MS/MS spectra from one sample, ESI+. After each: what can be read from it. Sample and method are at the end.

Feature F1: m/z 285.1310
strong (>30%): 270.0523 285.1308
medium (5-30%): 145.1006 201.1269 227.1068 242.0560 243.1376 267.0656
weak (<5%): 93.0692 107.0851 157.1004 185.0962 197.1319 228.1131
Composition C12H22NaO6+; not identified further. This ion alone may not settle the call. tR 603 s.

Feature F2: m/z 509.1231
strong (>30%): 255.0651 [C15H11O4+] 384.0997
medium (5-30%): 271.0598 [C15H11O5+] 383.0917 389.1026 509.1253 [precursor]
weak (<5%): 391.0846
Ion formula probably C30H21O8+. This ion alone may not settle the call. tR 603 s.

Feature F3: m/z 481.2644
strong (>30%): 177.1632 [C13H21+] 195.1737 [C13H23O+] 269.2108 [C16H29O3+]
medium (5-30%): 81.0693 [C6H9+] 83.0851 [C6H11+] 95.0848 [C7H11+] 97.1005 [C7H13+] 111.0800 [C7H11O+] 111.1159 [C8H15+] 121.1006 [C9H13+] 135.1162 [C10H15+] 213.1848 [C13H25O2+] 221.0447 287.2218
C22H41O11+; most likely C22H40O11 as [M+H]+. No structure assigned. Class: Fatty Acyls. tR 603 s.

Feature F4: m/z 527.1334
strong (>30%): 255.0651 [C15H11O4+] 281.0807 [C17H13O4+] 384.0988 [C24H16O5+•]
medium (5-30%): 271.0601 [C15H11O5+] 383.0912 389.1021 401.1013 [C24H17O6+ loss of C6H6O3] 509.1220 [C30H21O8+ loss of H2O]
weak (<5%): 121.0281
C30H23O9+; most likely C30H22O9 as [M+H]+. No structure assigned. tR 605 s.

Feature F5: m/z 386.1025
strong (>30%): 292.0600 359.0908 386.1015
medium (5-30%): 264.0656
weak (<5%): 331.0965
Losses from the precursor: HCN to 359.0908. Tentative formulas, best first: C20H17FNO6+, score 0.15. tR 609 s.

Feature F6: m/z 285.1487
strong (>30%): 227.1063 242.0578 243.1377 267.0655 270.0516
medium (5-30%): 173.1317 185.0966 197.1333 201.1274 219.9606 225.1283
Composition C18H21O3+; not identified further. A better scan would help confirm this. tR 611 s.

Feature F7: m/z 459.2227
strong (>30%): 109.1010 [C8H13+] 135.1166 [C10H15+] 175.1480 [C13H19+] 193.1585 [C13H21O+]
medium (5-30%): 95.0853 [C7H11+] 107.0853 [C8H11+] 119.0853 [C9H11+] 121.1010 [C9H13+] 123.0802 [C8H11O+] 133.1010 [C10H13+] 137.0959 [C9H13O+] 149.1324 [C11H17+] 151.1481 [C11H19+] 211.1690 [C13H23O2+]
[M+H]+ of C22H34O10; a weak lead is CC1=CC(=O)CC(C)(C)C1CCC(C)OC1OC(COC(=O)CC(=O)O)C(O)C(O)C1O or something close to it. Class: Fatty Acyls. tR 612 s.
Candidates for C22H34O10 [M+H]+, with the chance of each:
  CC1=CC(=O)CC(C)(C)C1CCC(C)OC1OC(COC(=O)CC(=O)O)C(O)C(O)C1O: 0.69
  none of these: 0.31

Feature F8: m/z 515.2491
strong (>30%): 133.1008 [C10H13+] 137.0957 [C9H13O+] 191.1427 [C13H19O+]
medium (5-30%): 103.0386 [C4H7O3+] 107.0851 [C8H11+] 127.0385 [C6H7O3+] 145.0488 [C6H9O4+] 149.1320 [C11H17+] 163.1481 [C12H19+] 173.1322 [C13H17+] 177.0544 [C10H9O3+]
weak (<5%): 85.0281 [C4H5O2+] 135.0802 [C9H11O+] 353.2283
C25H39O11+; most likely C25H38O11 as [M+H]+. No structure assigned. tR 615 s.
Candidates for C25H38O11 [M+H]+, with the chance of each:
  CC1=CC(=O)CC(C)(C)C1C=CC(C)OC1OC(COC(=O)CC(C)(O)CC(=O)O)C(O)C(O)C1O (in silico): 0.09
  CC1=CC(=O)CC(C)(C)C1C=CC(C)OC1OC(CO)C(O)C(OC(=O)CC(C)(O)CC(=O)O)C1O (in silico): 0.07
  none of these: 0.84

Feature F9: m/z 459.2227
strong (>30%): 109.1007 [C8H13+] 135.1164 [C10H15+] 175.1478 [C13H19+] 193.1583 [C13H21O+]
medium (5-30%): 95.0851 [C7H11+] 119.0850 [C9H11+] 121.1007 [C9H13+] 123.0800 [C8H11O+] 133.1007 [C10H13+] 137.0957 [C9H13O+] 149.1321 [C11H17+] 151.1113 [C10H15O+] 151.1477 [C11H19+] 211.1689 [C13H23O2+]
[M+H]+ of C22H34O10; a weak lead is CC1=CC(=O)CC(C)(C)C1CCC(C)OC1OC(COC(=O)CC(=O)O)C(O)C(O)C1O or something close to it. tR 615 s.
Candidates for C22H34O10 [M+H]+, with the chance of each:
  CC1=CC(=O)CC(C)(C)C1CCC(C)OC1OC(COC(=O)CC(=O)O)C(O)C(O)C1O: 0.69
  none of these: 0.31

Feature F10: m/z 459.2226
strong (>30%): 109.1010 [C8H13+] 135.1167 [C10H15+] 175.1481 [C13H19+] 193.1586 [C13H21O+] 211.1691 [C13H23O2+]
medium (5-30%): 95.0854 [C7H11+] 107.0854 [C8H11+] 119.0854 [C9H11+] 121.1010 [C9H13+] 123.0803 [C8H11O+] 133.1010 [C10H13+] 137.0960 [C9H13O+] 151.1116 [C10H15O+] 151.1481 [C11H19+]
[M+H]+ of C22H34O10; a weak lead is CC1=CC(=O)CC(C)(C)C1CCC(C)OC1OC(COC(=O)CC(=O)O)C(O)C(O)C1O or something close to it. Class: Fatty Acyls. tR 619 s.
Candidates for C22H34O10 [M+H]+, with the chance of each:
  CC1=CC(=O)CC(C)(C)C1CCC(C)OC1OC(COC(=O)CC(=O)O)C(O)C(O)C1O: 0.69
  none of these: 0.31

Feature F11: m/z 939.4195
strong (>30%): 437.2143 [C23H33O8+] 481.2045 [C24H33O10+]
medium (5-30%): 233.1511 [C13H22NaO2+] 395.2027 [C19H32NaO7+]
weak (<5%): 114.0167 271.0408 [C9H12NaO8+] 474.1489
Ion formula probably C44H68NaO20+. tR 619 s.

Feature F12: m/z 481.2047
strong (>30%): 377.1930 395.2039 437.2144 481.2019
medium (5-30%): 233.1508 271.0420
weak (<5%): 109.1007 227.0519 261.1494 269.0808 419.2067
C22H34NaO10+; most likely C22H34O10 as [M+Na]+. No structure assigned. tR 620 s.

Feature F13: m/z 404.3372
strong (>30%): 116.1064 [C6H14NO+]
medium (5-30%): 95.0846 [C7H11+] 114.0902 [C6H12NO+] 278.2481 288.0878 296.2577 320.2956 350.3049 [C22H40NO2+ loss of 3 H2O] 368.3146 [C22H42NO3+ loss of 2 H2O] 386.3275 404.3366 [precursor]
weak (<5%): 119.0851 [C9H11+] 140.0605
C22H46NO5+; most likely C22H45NO5 as [M+H]+. No structure assigned. tR 621 s.

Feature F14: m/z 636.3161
strong (>30%): 151.1114 [C10H15O+] 293.2109 [C18H29O3+]
medium (5-30%): 109.1009 [C8H13+] 119.0852 [C9H11+] 139.1113 [C9H15O+] 155.1062 [C9H15O2+] 162.0214 [C5H8NO3S+] 173.1167 [C9H17O3+] 177.0322 177.1268 [C12H17O+] 179.0482 233.0578 [C8H13N2O4S+] 275.2004 [C18H27O2+] 291.1941 [C18H27O3+]
C28H50N3O11S+; most likely C28H49N3O11S as [M+H]+. No structure assigned. Class: Carboxylic acids and derivatives. tR 622 s.

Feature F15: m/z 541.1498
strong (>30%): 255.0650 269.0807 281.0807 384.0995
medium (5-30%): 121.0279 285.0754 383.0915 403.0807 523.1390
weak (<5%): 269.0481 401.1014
No annotation. tR 636 s.

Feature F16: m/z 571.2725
strong (>30%): 527.2828
medium (5-30%): 121.0280 [C7H5O2+] 305.2096 [C19H29O3+] 323.2195 [C19H31O4+] 365.2307 [C21H33O5+] 450.1320 467.2633 [C25H39O8+ loss of CH5NaO4] 485.2731 [C25H41O9+ loss of CH3NaO3] 509.2689 [C25H42NaO9+ loss of CH2O3] 550.2228 553.2617
Ion formula probably C26H44NaO12+. tR 638 s.

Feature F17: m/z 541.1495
strong (>30%): 255.0650 [C15H11O4+] 269.0805 [C16H13O4+] 281.0807 [C17H13O4+]
medium (5-30%): 121.0280 [C7H5O2+] 285.0753 [C16H13O5+] 383.0915 384.0994 401.1016 [C24H17O6+ loss of C7H8O3]
weak (<5%): 523.1434
Ion formula probably C31H25O9+. A better scan would help confirm this. tR 640 s.

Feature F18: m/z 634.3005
strong (>30%): 162.0214 [C5H8NO3S+] 179.0480 231.0430 233.0585 285.1264 291.1953 [C18H27O3+] 323.1674 348.1992 349.1833 366.2099 [C16H32NO8+] 487.2473 [C26H37N3O4S+•]
medium (5-30%): 212.1099 [C11H18NOS+] 384.2202 469.2366 [C19H37N2O11+ loss of C9H11NS]
Ion formula probably C28H48N3O11S+. tR 641 s.

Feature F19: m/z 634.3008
strong (>30%): 162.0215 [C5H8NO3S+] 177.0325 179.0480 233.0587 291.1953 [C18H27O3+]
medium (5-30%): 165.0904 [C10H13O2+] 179.1063 [C11H15O2+] 231.0434 245.1899 [C17H25O+] 263.2003 [C17H27O2+] 273.1838 [C18H25O2+] 285.1265 348.2000 [C16H30NO7+] 366.2091 [C20H32NO3S+]
C28H48N3O11S+; most likely C28H47N3O11S as [M+H]+. No structure assigned. Class: Carboxylic acids and derivatives. tR 644 s.

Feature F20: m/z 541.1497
strong (>30%): 255.0648 [C15H11O4+] 269.0804 [C16H13O4+] 281.0806 [C17H13O4+]
medium (5-30%): 121.0281 [C7H5O2+] 285.0754 [C16H13O5+] 383.0907 [C24H15O5+ loss of C7H10O4] 384.0985 [C24H16O5+•] 401.1010 [C24H17O6+ loss of C7H8O3] 405.0963 [C23H17O7+ loss of C8H8O2] 523.1351
weak (<5%): 403.1178 541.1459 [precursor]
Ion formula probably C31H25O9+. A better scan would help confirm this. tR 645 s.

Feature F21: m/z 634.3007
strong (>30%): 162.0217 [C5H8NO3S+] 179.0483 233.0588 268.1363 [C14H22NO2S+] 291.1953 [C18H27O3+] 366.2092 [C20H32NO3S+] 371.1630 [C17H27N2O5S+]
medium (5-30%): 165.0909 [C10H13O2+] 177.0328 231.0432 245.1898 [C17H25O+] 250.1256 [C14H20NOS+] 325.1580 [C24H21O+] 348.1988 [C20H30NO2S+]
C28H48N3O11S+; most likely C28H47N3O11S as [M+H]+. No structure assigned. tR 648 s.

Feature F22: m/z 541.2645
strong (>30%): 137.0955 [C9H13O+] 165.0904 [C10H13O2+] 173.1318 [C13H17+] 255.0649 [C15H11O4+] 257.1894 [C18H25O+] 269.0803 [C16H13O4+] 275.2002 [C18H27O2+] 281.0805 [C17H13O4+]
medium (5-30%): 121.1005 [C9H13+] 159.1163 [C12H15+] 163.1110 [C11H15O+] 199.1473 [C15H19+] 217.1581 [C15H21O+] 384.0994
Ion formula probably C27H41O11+. tR 650 s.

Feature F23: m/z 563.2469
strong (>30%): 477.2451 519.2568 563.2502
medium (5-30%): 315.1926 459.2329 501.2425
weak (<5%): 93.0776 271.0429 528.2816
C27H40NaO11+; most likely C27H40O11 as [M+Na]+. No structure assigned. tR 650 s.

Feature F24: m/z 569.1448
strong (>30%): 269.0806 [C16H13O4+] 295.0969 433.0920
medium (5-30%): 283.0595 [C16H11O5+] 321.0386 405.0988 415.1233
weak (<5%): 121.0281 449.1246 551.1297
Ion formula probably C32H25O10+. tR 650 s.

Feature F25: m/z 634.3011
strong (>30%): 162.0214 [C5H8NO3S+] 165.0906 [C10H13O2+] 179.0480 233.0586 245.1897 [C17H25O+] 291.1952 [C18H27O3+]
medium (5-30%): 130.0490 [C5H8NO3+] 151.1112 [C10H15O+] 153.0907 [C9H13O2+] 171.1010 [C9H15O3+] 177.0320 263.1999 [C17H27O2+] 273.1851 308.0909
C28H48N3O11S+; most likely C28H47N3O11S as [M+H]+. No structure assigned. Class: Carboxylic acids and derivatives. tR 652 s.

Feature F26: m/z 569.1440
strong (>30%): 269.0805 [C16H13O4+] 295.0963 [C18H15O4+] 433.0920
medium (5-30%): 283.0596 [C16H11O5+] 405.0979 449.1239
weak (<5%): 121.0279 159.9996 269.0476 277.8416 299.0901 415.1201
Ion formula probably C32H25O10+. tR 654 s.

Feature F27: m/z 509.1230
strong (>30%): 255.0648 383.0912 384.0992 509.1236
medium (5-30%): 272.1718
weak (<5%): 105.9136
Ion formula probably C30H21O8+. This ion alone may not settle the call. tR 655 s.

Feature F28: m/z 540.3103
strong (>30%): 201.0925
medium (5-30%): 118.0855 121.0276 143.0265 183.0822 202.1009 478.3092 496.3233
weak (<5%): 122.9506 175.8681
By mass alone: 121.0276 C7H5O2+, 118.0855 C5H12NO2+. tR 672 s.

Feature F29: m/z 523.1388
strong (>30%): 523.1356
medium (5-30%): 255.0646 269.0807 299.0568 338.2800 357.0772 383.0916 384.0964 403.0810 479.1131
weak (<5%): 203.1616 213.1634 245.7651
Tentative formulas, best first: C17H28N2NaO15+, score 0.09. tR 676 s.

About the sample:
Sample origin: Sorghum bicolor
Instrument: Orbitrap Fusion
Strain: accession PI56
Method: HSS T3 reversed-phase LC, positive ESI, Orbitrap Fusion
Material: root
Data set: Sorghum Root Metabolomics
